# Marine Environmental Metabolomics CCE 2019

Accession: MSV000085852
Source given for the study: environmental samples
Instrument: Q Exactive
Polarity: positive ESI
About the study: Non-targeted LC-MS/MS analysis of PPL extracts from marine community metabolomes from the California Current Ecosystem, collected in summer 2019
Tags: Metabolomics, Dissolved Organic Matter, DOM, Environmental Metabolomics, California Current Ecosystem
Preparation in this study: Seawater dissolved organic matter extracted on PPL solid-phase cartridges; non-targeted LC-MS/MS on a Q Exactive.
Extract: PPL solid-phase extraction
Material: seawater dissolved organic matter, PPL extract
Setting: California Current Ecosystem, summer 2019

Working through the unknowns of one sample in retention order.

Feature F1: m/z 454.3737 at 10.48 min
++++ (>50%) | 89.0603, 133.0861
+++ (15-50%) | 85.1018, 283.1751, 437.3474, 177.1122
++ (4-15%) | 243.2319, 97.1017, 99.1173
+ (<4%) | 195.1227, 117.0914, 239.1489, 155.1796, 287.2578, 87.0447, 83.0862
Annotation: [M+NH4]+ of C23H48O7; a weak lead is CCCCCCCCCCCOCCOCCOCCOCCOCCOCCO or something close to it. Likely class: Organooxygen compounds. Estimated probability 0.66.
Ranked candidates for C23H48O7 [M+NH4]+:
0.66 CCCCCCCCCCCOCCOCCOCCOCCOCCOCCO
0.34 other

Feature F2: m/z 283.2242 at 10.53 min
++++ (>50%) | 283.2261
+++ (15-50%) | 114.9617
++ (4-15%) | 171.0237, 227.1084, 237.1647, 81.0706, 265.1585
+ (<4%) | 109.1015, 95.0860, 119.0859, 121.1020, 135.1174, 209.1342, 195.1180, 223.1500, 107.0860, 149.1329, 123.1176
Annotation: Composition C15H32NaO3+; not identified further. Another ion of the same compound would help confirm this.

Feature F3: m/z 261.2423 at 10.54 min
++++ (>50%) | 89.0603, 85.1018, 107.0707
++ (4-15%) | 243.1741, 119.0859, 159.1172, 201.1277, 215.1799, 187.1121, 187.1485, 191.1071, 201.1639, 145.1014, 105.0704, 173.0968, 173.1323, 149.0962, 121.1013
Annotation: [M+H]+ of C15H32O3; a weak lead is 2-(2-undecoxyethoxy)ethanol, CCCCCCCCCCCOCCOCCO or something close to it. Estimated probability 0.50.
Ranked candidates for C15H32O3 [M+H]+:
0.24 2-(2-undecoxyethoxy)ethanol, CCCCCCCCCCCOCCOCCO
0.76 other

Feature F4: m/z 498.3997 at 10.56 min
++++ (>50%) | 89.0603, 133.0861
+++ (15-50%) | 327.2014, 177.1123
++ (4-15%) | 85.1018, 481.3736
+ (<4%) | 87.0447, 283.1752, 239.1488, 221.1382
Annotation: [M+NH4]+ of C25H52O8; a weak lead is CCCCCCCCCCCOCCOCCOCCOCCOCCOCCOCCO or something close to it. Likely class: Organooxygen compounds. Estimated probability 0.55.
Ranked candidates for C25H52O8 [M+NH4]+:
0.55 CCCCCCCCCCCOCCOCCOCCOCCOCCOCCOCCO
0.45 other

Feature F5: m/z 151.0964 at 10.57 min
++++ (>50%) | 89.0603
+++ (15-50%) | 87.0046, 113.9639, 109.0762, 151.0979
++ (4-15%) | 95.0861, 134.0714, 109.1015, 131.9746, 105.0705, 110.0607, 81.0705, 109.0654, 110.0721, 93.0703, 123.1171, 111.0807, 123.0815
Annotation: Neutral losses: NH3 to 134.0714. Low-mass fragments fit 134.0714 C7H8N3+, 109.0762 C6H9N2+, 89.0603 C4H9O2+. Formula: undetermined. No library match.

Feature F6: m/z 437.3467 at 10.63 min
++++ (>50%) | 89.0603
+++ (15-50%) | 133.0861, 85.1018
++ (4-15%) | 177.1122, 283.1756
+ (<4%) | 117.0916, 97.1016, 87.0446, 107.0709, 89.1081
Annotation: [M+H]+ of C23H48O7; a weak lead is CCCCCCCCCCCOCCOCCOCCOCCOCCOCCO or something close to it. Estimated probability 0.58.
Ranked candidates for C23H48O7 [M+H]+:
0.58 CCCCCCCCCCCOCCOCCOCCOCCOCCOCCO
0.42 other

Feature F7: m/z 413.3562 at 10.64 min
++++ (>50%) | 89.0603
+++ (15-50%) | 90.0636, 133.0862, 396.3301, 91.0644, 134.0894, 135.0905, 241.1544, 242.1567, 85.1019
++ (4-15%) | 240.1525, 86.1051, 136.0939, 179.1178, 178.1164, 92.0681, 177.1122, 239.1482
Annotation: Neutral losses: NH3 to 396.3301. Low-mass fragments fit 133.0862 C6H13O3+, 89.0603 C4H9O2+, 85.1019 C6H13+. Formula: undetermined. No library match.

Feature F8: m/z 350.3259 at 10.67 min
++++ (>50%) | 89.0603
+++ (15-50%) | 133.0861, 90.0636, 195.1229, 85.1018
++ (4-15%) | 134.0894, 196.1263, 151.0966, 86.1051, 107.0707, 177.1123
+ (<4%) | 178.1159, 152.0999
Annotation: Likely formula C19H40O4 ([M+NH4]+, ion C19H44NO4+). Likely class: Organooxygen compounds. Estimated probability 0.85.
Ranked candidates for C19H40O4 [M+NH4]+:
0.45 2-[2-(2-tridecoxyethoxy)ethoxy]ethanol, CCCCCCCCCCCCCOCCOCCOCCO
0.55 other
